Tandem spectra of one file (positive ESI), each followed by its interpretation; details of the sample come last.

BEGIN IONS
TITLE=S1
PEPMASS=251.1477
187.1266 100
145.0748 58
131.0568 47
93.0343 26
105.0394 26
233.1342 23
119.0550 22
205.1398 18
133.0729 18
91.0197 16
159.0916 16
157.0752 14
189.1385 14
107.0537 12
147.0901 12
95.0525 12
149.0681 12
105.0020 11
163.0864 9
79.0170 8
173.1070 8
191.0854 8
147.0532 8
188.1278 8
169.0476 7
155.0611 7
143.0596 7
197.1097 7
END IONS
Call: Unknown. Retention 2.9 min.

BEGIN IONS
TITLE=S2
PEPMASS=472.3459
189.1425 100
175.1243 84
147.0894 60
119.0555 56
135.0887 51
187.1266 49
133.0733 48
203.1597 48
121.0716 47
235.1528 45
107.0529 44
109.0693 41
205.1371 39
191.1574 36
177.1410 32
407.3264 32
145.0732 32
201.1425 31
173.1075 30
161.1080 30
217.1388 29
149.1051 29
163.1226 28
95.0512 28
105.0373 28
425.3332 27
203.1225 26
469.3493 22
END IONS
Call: Low-mass fragments fit 173.1075 C11H13N2+, 163.1226 C10H15N2+. Retention 5.6 min.

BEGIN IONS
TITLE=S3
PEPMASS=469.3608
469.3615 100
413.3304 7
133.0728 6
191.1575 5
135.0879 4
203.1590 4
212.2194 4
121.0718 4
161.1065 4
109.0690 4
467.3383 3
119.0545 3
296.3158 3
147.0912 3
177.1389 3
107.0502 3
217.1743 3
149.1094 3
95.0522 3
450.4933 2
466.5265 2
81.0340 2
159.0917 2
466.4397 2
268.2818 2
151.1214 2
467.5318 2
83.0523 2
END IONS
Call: Low-mass fragments fit 159.0917 C10H11N2+, 147.0912 C9H11N2+. Retention 7.0 min.

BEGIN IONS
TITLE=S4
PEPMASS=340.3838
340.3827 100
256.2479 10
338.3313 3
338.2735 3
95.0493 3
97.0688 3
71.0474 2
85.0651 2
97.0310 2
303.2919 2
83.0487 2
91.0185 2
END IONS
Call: Low-mass fragments fit 95.0493 C6H7O+, 85.0651 C5H9O+, 83.0487 C5H7O+. Retention 7.6 min.

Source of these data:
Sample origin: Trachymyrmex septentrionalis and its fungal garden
Acquired on: impact HD
Study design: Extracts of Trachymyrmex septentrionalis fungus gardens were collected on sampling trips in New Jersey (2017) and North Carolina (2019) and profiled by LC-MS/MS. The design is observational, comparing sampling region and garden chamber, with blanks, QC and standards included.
Sample: extract: dichloromethane:methanol 2:1; latitude and longitude as deposited: 34.92 N, 79.35 W; material: fungus garden
Project: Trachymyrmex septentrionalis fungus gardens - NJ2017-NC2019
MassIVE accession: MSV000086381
